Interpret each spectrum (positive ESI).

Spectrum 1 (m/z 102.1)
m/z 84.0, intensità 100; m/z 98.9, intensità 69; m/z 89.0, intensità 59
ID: Tentative composition C5H12NO+. A better scan would help confirm this. tR 37.7 min. Energy setting: 35.

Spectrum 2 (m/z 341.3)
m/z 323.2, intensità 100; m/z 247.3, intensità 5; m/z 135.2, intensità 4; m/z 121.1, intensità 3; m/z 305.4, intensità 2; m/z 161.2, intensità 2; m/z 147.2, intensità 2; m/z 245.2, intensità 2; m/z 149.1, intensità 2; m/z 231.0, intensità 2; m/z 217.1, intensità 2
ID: Tentative composition C20H37O2S+. A better scan would help confirm this. tR 37.7 min. Energy setting: 35.

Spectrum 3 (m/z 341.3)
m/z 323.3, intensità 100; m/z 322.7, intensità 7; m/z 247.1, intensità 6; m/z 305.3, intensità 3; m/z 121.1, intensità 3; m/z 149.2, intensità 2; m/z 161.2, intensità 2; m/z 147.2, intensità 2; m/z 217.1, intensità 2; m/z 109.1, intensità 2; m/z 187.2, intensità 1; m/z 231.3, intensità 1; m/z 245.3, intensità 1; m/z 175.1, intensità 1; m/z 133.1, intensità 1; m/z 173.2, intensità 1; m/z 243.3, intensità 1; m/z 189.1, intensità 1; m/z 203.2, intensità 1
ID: Tentative composition C20H37O2S+. A better scan would help confirm this. tR 37.8 min. Energy setting: 35.

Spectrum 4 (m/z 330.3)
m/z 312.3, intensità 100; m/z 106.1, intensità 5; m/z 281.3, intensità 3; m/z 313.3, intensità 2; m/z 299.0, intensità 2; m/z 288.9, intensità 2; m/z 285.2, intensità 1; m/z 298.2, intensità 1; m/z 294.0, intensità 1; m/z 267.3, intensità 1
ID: Tentative composition C20H44NO2+. tR 38.0 min. Energy setting: 35.

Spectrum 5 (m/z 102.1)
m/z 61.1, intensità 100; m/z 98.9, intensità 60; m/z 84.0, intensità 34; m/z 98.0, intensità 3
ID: Tentative composition C5H12NO+. A better scan would help confirm this. tR 38.2 min. Energy setting: 35.

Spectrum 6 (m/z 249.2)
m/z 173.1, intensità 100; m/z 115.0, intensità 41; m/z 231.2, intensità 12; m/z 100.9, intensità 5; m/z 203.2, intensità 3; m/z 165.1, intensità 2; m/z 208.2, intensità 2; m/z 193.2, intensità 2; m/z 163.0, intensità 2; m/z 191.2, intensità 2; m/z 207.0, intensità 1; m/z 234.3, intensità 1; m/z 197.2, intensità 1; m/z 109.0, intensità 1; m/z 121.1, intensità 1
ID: Likely inorganic or metal-containing ion. A better scan would help confirm this. tR 38.4 min. Energy setting: 35.

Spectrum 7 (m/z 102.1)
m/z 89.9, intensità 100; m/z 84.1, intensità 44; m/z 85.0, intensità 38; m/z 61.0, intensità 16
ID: Tentative composition C5H12NO+. A better scan would help confirm this. tR 38.4 min. Energy setting: 35.

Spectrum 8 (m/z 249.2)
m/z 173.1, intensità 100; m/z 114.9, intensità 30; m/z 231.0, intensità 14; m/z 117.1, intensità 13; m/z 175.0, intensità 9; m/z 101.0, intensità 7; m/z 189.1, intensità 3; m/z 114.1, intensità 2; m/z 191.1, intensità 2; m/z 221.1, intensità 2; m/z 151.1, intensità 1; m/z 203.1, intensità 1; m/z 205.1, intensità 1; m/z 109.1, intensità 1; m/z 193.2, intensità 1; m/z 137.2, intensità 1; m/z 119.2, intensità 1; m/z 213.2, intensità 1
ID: Likely inorganic or metal-containing ion. A better scan would help confirm this. tR 38.5 min. Energy setting: 35.

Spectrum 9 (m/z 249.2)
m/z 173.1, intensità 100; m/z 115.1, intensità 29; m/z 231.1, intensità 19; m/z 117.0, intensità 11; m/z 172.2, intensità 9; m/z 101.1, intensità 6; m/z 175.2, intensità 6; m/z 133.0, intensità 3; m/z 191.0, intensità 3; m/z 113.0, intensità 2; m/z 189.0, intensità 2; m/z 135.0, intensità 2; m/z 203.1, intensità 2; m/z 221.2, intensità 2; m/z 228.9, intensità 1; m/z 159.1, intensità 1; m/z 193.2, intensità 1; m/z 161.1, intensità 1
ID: Likely inorganic or metal-containing ion. A better scan would help confirm this. tR 38.5 min. Energy setting: 35.

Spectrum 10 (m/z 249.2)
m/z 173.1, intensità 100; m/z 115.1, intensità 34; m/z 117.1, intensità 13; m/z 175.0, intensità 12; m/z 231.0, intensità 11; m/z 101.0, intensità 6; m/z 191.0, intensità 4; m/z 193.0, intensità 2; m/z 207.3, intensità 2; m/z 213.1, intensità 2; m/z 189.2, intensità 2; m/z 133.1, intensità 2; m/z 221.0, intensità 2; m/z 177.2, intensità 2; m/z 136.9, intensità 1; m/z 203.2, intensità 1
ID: Likely inorganic or metal-containing ion. A better scan would help confirm this. tR 38.6 min. Energy setting: 35.

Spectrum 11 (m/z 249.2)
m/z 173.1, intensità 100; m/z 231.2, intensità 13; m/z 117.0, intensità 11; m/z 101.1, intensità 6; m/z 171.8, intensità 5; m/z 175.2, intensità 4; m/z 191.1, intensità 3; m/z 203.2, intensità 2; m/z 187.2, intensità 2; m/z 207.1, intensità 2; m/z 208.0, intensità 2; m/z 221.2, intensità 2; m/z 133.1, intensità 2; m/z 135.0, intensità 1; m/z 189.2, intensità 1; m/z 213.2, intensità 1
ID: Likely inorganic or metal-containing ion. A better scan would help confirm this. tR 38.6 min. Energy setting: 35.

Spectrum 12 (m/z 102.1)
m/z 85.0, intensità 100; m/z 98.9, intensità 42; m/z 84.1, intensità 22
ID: Tentative composition C5H12NO+. A better scan would help confirm this. tR 38.7 min. Energy setting: 35.

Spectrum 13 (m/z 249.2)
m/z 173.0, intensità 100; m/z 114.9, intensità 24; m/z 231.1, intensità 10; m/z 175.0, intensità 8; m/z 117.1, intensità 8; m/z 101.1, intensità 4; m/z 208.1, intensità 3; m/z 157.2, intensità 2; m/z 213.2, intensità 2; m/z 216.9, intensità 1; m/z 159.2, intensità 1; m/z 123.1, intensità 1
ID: Likely inorganic or metal-containing ion. A better scan would help confirm this. tR 38.7 min. Energy setting: 35.

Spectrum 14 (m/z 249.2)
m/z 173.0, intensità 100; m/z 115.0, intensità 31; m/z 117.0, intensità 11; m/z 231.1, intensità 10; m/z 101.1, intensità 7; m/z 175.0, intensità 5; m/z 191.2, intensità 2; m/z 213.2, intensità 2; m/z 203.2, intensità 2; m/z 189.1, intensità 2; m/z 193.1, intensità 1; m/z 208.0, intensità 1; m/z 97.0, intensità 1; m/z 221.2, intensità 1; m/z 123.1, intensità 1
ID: Likely inorganic or metal-containing ion. A better scan would help confirm this. tR 38.7 min. Energy setting: 35.

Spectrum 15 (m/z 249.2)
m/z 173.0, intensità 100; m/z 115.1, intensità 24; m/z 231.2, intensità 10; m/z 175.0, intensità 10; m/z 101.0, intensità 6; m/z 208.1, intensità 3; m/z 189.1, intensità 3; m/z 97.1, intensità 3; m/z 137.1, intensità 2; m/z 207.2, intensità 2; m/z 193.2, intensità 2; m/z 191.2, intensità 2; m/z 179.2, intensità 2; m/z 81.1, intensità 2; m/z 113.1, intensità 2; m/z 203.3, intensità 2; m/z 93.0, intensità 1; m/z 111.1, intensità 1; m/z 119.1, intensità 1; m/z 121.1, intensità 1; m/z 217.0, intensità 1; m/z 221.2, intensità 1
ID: Likely inorganic or metal-containing ion. A better scan would help confirm this. tR 38.8 min. Energy setting: 35.

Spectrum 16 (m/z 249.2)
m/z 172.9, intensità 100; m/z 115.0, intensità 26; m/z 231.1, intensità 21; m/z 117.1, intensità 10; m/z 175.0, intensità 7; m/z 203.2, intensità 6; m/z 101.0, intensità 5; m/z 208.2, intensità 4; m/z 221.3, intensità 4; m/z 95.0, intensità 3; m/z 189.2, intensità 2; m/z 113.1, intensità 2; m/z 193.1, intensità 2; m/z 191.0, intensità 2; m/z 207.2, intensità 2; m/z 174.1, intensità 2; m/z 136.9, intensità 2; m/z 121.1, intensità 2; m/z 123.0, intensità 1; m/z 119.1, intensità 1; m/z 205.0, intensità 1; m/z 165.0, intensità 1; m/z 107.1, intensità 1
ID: Likely inorganic or metal-containing ion. A better scan would help confirm this. tR 38.8 min. Energy setting: 35.

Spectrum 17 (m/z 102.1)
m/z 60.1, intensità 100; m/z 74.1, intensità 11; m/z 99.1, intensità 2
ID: Tentative composition C5H12NO+. A better scan would help confirm this. tR 38.8 min. Energy setting: 35.

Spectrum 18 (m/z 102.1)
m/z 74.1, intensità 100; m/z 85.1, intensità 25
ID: Tentative composition C5H12NO+. tR 38.9 min. Energy setting: 35.

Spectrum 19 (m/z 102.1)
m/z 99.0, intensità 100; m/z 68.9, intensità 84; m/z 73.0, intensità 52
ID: Tentative composition C5H12NO+. A better scan would help confirm this. tR 39.0 min. Energy setting: 35.

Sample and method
Listed for the study as a whole: Physcomitrium patens, blank sample
Acquired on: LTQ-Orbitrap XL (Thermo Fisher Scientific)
Sample metadata: treatment: control; organism: Physcomitrium patens; strain: Gransden; tissue: gametophore
Study: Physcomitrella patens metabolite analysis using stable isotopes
